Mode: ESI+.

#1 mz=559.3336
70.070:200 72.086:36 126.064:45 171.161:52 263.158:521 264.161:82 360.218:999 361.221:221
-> [M+H]+ of C29H43N5O6; a weak lead is CC(C)C(N)C(=O)NC(C(=O)N1CCCC1C(=O)N1CCCC1C(=O)NC(Cc1ccccc1)C(=O)O)C(C)C or something close to it. Class: Polypeptides. The selected precursor is its M+1 isotope peak. RT = 261 s

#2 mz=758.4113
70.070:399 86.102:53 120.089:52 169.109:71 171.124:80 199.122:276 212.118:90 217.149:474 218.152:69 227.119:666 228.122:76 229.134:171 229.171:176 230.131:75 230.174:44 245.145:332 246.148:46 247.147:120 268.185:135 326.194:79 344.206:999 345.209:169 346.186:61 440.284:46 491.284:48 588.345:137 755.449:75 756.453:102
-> C37H56N7O10+; most likely C37H55N7O10 as [M+H]+. No structure assigned. A better scan would help confirm this. RT = 261 s.
Annotated peaks: 169.109: C7H13N4O+; 171.124: C7H15N4O+; 212.118: C13H14N3+; 227.119: C14H15N2O+; 229.134: C14H17N2O+; 229.171: C15H21N2+; 344.206: C15H28N4O5+•; 346.186: C16H28NO7+; 440.284: C16H38N7O7+; 491.284: C20H39N6O8+; 588.345: C35H46N3O5+

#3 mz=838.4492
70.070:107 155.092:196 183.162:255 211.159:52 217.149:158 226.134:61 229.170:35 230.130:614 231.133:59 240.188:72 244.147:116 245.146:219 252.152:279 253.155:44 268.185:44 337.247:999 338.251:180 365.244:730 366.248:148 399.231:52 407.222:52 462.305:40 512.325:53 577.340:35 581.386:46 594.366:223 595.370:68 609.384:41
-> C41H60N9O10+; most likely C41H59N9O10 as [M+H]+. No structure assigned. A better scan would help confirm this. RT = 261 s.
Ranked candidates for C41H59N9O10 [M+H]+: CCC(C)C(NC(=O)C1CCCN1C(=O)CNC(=O)C1CCCN1C(=O)C(Cc1ccccc1)NC(=O)C1CCCN1)C(=O)N1CCCC1C(=O)NC(CC(N)=O)C(=O)O 0.35; CC(C)CC(NC(=O)C1CCCN1C(=O)CNC(=O)C1CCCN1C(=O)C(Cc1ccccc1)NC(=O)C1CCCN1)C(=O)N1CCCC1C(=O)NC(CC(N)=O)C(=O)O (in silico) 0.03; not listed 0.62
Annotated peaks: 155.092: C6H11N4O+; 226.134: C14H16N3+; 230.130: C13H16N3O+; 244.147: C16H20O2+•; 252.152: C18H20O+•; 337.247: C15H29N8O+; 365.244: C20H33N2O4+; 462.305: C19H40N7O6+

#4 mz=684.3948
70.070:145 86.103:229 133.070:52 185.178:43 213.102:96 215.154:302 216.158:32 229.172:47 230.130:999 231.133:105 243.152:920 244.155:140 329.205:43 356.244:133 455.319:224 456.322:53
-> C31H54N7O10+; most likely C31H53N7O10 as [M+H]+. No structure assigned. Class: Carboxylic acids and derivatives. A better scan would help confirm this. RT = 262 s.
Annotated peaks: 213.102: C13H13N2O+; 215.154: C14H19N2+; 229.172: C15H21N2+; 230.130: C13H16N3O+; 356.244: C19H34NO5+; 455.319: C30H39N4+

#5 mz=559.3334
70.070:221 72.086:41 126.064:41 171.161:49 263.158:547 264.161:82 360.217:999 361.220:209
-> [M+H]+ of C29H43N5O6; probably CC(C)C(N)C(=O)NC(C(=O)N1CCCC1C(=O)N1CCCC1C(=O)NC(Cc1ccccc1)C(=O)O)C(C)C or a near isomer. Class: Polypeptides. The selected precursor is its M+1 isotope peak. RT = 262 s

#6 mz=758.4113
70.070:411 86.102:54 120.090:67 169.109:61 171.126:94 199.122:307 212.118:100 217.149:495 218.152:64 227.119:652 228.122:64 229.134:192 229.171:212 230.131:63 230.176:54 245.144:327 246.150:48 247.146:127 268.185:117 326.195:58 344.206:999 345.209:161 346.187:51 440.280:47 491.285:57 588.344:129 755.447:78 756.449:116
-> C37H56N7O10+; most likely C37H55N7O10 as [M+H]+. No structure assigned. Class: Carboxylic acids and derivatives. A better scan would help confirm this. RT = 263 s.
Ranked candidates for C37H55N7O10 [M+H]+: CC(NC(=O)C(N)C(C)C)C(=O)N1CCCC1C(=O)NC(Cc1ccccc1)C(=O)N1CCCC1C(=O)NC(CCC(=O)O)C(=O)NC(C(=O)O)C(C)C (in silico) 0.18; not listed 0.82
Annotated peaks: 169.109: C7H13N4O+; 227.119: C14H15N2O+; 229.134: C14H17N2O+; 229.171: C15H21N2+; 326.195: C13H24N7O3+; 344.206: C15H28N4O5+•; 440.280: C27H38NO4+; 588.344: C35H46N3O5+

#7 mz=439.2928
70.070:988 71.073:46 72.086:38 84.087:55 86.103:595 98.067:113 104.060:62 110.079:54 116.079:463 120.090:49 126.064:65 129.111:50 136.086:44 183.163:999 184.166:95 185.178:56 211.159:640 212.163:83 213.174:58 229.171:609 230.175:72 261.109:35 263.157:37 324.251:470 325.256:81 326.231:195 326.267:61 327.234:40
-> The ion is C22H39N4O5+. A better scan would help confirm this. RT = 264 s

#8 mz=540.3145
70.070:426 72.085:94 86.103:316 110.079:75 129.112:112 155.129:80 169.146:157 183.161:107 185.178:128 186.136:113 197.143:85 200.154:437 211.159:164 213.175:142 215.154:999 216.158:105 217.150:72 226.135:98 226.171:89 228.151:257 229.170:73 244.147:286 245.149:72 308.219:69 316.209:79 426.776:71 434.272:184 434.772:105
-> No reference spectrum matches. Formula: undetermined. Small ions: 169.146 C8H17N4+, 155.129 C7H15N4+. RT = 264 s

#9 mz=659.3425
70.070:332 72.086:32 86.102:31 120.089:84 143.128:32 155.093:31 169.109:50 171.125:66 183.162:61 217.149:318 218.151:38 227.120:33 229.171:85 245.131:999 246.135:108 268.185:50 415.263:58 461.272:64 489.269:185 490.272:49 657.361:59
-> Tentative composition C32H47N6O9+. A better scan would help confirm this. RT = 264 s

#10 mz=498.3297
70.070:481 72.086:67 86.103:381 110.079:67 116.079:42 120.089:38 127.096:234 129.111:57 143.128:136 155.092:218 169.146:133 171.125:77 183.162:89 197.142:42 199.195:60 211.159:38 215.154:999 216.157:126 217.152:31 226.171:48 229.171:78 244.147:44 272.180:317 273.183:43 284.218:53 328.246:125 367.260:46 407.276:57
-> The ion is C24H44N5O6+. A better scan would help confirm this. RT = 265 s

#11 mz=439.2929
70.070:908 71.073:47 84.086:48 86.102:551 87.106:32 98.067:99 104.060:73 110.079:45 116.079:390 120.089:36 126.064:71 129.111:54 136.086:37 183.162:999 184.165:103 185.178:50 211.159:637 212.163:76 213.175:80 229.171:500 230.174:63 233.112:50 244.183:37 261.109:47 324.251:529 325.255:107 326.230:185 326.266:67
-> The ion is C22H39N4O5+. A better scan would help confirm this. RT = 265 s

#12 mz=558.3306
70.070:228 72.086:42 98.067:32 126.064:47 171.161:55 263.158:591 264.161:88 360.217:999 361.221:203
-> The ion is C29H44N5O6+. A better scan would help confirm this. RT = 266 s

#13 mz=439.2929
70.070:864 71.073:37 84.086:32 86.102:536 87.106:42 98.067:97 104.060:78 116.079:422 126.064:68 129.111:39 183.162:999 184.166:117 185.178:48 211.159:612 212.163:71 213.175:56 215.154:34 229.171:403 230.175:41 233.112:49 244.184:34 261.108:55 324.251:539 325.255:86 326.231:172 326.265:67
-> The ion is C22H39N4O5+. A better scan would help confirm this. RT = 266 s

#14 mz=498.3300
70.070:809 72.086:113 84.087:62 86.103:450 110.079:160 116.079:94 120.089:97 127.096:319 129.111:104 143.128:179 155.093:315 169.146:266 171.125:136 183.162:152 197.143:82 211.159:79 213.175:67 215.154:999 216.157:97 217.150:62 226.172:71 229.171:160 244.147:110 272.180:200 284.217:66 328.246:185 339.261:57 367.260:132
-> The ion is C24H44N5O6+. A better scan would help confirm this. RT = 267 s

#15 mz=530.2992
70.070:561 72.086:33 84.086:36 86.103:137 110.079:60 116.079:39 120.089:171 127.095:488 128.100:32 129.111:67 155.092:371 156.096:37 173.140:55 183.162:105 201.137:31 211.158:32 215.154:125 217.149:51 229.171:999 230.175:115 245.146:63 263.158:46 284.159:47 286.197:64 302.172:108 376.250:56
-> C27H40N5O6+; most likely C27H39N5O6 as [M+H]+. No structure assigned. Class: Polypeptides. A better scan would help confirm this. RT = 267 s.
Ranked candidates for C27H39N5O6 [M+H]+: CCC(C)C(NC(=O)C1CCCN1C(=O)C(Cc1ccccc1)NC(=O)C1CCCN1C(=O)CN)C(=O)O 0.44; CC(C)CC(NC(=O)C1CCCN1C(=O)C(Cc1ccccc1)NC(=O)C1CCCN1C(=O)CN)C(=O)O 0.19; not listed 0.37
Annotated peaks: 155.092: C6H11N4O+; 173.140: C7H17N4O+; 215.154: C14H19N2+; 229.171: C15H21N2+; 302.172: C13H24N3O5+

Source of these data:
Organism or sample type: Burkholderia
MS platform: impact
Strain: Burkholderia cenocepacia J2315
Genotype: wild type
Medium: LB
Extract: solid-phase extraction
Title: Burkholderia trimethoprim LB
Tags: Burkholderia, Trimethoprim
Repository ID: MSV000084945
